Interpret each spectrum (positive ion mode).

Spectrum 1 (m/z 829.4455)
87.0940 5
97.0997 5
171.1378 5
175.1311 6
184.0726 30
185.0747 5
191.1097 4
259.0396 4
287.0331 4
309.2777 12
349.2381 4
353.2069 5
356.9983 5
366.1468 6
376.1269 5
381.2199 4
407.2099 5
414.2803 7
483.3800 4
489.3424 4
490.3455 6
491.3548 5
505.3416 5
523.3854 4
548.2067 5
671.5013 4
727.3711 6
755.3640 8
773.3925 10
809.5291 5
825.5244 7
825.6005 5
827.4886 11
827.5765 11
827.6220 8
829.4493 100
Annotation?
Neutral losses: C12H20O10 to 505.3416. Small ions: 171.1378 C10H19O2+. Formula: undetermined. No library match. Observed at 9.7 min.

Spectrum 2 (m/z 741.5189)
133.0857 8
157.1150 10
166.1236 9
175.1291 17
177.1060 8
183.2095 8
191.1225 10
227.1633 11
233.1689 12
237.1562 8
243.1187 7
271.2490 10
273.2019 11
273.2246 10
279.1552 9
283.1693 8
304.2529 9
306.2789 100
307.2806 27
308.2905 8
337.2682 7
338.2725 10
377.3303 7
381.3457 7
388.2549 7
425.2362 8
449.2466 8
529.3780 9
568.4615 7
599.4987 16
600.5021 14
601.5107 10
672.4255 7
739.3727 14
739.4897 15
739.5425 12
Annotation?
Neutral losses: C2H8NO4P to 600.5021. Small ions: 133.0857 C6H13O3+. Formula: undetermined. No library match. Observed at 9.5 min.

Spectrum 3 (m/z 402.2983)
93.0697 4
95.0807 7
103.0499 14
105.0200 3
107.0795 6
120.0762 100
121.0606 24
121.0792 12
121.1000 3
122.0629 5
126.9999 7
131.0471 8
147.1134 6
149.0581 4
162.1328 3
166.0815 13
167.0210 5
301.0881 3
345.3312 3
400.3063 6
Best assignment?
The ion is C25H40NO3+. Much of the strong signal is not assigned to this ion. Observed at 8.2 min.

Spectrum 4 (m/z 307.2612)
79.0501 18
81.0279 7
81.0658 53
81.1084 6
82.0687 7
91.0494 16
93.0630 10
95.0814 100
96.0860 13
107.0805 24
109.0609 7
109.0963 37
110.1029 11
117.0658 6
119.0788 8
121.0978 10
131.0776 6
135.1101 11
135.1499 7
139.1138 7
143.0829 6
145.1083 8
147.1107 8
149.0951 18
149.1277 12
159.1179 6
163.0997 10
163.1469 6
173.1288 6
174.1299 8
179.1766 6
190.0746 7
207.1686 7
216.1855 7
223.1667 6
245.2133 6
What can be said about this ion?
Best ion formula, uncertain: C20H35O2+. Much of the strong signal is not assigned to this ion. Observed at 8.7 min.

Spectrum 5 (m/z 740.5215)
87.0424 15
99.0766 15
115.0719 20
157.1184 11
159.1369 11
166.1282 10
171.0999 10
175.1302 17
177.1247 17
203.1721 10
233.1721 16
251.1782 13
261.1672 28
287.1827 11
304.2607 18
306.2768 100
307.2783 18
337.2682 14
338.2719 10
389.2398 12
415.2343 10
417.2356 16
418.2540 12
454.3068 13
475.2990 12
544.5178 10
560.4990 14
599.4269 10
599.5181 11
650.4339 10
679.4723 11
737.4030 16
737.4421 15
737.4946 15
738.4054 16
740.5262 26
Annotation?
Best ion formula, uncertain: C41H75NO8P+. A better scan would help confirm this. Observed at 9.6 min.

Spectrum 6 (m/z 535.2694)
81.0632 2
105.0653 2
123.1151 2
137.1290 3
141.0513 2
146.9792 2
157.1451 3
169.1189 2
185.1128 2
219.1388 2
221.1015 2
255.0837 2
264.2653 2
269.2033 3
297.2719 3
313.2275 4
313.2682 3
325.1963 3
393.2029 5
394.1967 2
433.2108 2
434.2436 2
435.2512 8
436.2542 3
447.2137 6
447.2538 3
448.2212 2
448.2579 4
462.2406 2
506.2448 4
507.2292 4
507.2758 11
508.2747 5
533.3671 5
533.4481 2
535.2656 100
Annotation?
Neutral losses: CO to 507.2758. Small ions: 105.0653 C3H9N2O2+. Formula: undetermined. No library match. Observed at 9.0 min.

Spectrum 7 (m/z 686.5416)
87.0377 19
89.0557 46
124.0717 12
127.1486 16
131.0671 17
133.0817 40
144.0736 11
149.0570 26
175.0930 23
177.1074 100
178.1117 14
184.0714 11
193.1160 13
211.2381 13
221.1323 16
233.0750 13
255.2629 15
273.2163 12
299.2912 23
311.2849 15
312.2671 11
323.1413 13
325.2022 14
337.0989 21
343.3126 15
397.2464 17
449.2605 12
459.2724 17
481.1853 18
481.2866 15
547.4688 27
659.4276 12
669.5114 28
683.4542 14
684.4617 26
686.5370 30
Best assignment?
Best ion formula, uncertain: C35H76NO11+. A better scan would help confirm this. Much of the strong signal is not assigned to this ion. Observed at 8.6 min.

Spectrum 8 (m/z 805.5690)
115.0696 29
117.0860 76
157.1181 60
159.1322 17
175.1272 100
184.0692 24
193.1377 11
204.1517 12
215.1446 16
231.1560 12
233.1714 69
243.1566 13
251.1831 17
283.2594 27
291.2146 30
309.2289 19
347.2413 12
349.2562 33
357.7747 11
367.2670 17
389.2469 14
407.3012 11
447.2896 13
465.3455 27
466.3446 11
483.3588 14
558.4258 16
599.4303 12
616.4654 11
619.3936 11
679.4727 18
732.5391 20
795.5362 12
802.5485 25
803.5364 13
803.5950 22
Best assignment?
Best ion formula, uncertain: C42H82N2O10P+. Observed at 9.9 min.

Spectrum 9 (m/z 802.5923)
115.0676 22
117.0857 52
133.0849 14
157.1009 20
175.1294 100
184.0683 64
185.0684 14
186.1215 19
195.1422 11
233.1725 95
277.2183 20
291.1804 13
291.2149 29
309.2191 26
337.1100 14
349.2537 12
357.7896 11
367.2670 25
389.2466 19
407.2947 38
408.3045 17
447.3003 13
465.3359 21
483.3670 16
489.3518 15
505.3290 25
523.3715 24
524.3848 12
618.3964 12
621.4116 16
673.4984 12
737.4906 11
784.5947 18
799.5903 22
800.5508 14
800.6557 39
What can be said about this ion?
Best ion formula, uncertain: C44H85NO9P+. Observed at 9.8 min.

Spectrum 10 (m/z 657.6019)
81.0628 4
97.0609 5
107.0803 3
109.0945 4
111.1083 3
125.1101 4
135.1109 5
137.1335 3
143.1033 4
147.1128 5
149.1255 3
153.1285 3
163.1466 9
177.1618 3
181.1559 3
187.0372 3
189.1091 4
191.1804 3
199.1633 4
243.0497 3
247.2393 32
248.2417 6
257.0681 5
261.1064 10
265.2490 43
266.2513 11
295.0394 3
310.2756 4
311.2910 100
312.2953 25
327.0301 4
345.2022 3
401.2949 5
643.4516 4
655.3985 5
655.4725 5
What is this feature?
Best ion formula, uncertain: C40H81O6+. Another ion of the same compound would help confirm this. Much of the strong signal is not assigned to this ion. Observed at 8.9 min.

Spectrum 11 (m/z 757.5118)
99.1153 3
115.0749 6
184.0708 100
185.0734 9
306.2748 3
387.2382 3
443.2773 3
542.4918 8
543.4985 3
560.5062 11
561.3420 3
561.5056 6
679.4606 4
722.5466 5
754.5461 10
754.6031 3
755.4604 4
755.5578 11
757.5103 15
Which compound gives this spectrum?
Best ion formula, uncertain: C40H74N2O9P+. Observed at 9.5 min.

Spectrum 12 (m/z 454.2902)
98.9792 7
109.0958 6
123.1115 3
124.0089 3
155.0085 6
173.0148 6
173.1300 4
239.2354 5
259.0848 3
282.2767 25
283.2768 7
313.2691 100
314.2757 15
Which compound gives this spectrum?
The ion is C21H45NO7P+. A better scan would help confirm this. Observed at 6.7 min.

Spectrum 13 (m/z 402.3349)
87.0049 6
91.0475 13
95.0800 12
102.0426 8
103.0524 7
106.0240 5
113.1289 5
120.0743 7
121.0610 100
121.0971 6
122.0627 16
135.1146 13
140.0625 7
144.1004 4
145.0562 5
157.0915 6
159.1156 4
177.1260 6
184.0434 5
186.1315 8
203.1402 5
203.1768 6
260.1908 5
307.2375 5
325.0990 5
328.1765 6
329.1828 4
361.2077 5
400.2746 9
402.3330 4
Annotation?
Best ion formula, uncertain: C26H44NO2+. Much of the strong signal is not assigned to this ion. Observed at 8.7 min.

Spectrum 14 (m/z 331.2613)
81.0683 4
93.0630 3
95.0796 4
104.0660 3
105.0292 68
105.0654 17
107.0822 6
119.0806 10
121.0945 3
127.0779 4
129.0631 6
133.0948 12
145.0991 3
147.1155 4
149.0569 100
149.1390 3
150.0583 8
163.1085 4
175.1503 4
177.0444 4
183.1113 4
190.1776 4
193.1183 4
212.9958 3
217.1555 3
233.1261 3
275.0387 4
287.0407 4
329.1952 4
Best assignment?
Small ions: 119.0806 C4H11N2O2+, 105.0654 C3H9N2O2+. Formula: undetermined. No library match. Observed at 8.5 min.

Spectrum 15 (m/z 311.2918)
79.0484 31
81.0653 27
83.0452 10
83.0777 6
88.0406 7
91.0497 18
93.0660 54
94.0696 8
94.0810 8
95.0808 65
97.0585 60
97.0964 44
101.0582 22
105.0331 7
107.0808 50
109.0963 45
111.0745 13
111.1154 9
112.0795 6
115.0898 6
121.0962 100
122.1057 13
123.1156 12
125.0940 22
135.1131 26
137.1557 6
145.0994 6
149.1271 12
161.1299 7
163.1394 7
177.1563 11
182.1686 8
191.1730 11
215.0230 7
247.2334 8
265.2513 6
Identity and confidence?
Best ion formula, uncertain: C20H39O2+. May be an in-source fragment. Much of the strong signal is not assigned to this ion. Observed at 8.9 min.

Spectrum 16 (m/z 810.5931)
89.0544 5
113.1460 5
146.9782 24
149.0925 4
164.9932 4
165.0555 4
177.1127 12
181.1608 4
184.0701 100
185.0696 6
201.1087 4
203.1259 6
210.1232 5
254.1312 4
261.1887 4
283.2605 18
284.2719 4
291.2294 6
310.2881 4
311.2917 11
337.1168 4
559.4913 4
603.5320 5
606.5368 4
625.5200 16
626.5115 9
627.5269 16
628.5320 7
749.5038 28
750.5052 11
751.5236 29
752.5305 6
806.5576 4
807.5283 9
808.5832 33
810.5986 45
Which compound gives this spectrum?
The ion is C46H85NO8P+. A better scan would help confirm this. Observed at 9.2 min.

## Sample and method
Sample origin: Homo sapiens
Mass spectrometer: maXis
Study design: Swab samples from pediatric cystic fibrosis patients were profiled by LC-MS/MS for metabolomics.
Method: maXis LC-MS/MS
Clinical group: pediatric cystic fibrosis
Project: Pediatric CF samples
Keywords: Cystic fibrosis, pediatric
MassIVE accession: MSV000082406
